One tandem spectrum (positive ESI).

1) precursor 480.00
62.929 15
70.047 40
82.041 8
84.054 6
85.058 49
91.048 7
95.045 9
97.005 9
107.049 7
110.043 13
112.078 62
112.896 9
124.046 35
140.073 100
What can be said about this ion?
Reads as inorganic or metal-containing ion. A better scan would help confirm this. Observed at 157 s.

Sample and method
Sample metadata: method: pre-defined method, reversed-phase LC-HRMS; run type: blank
Keywords: Network
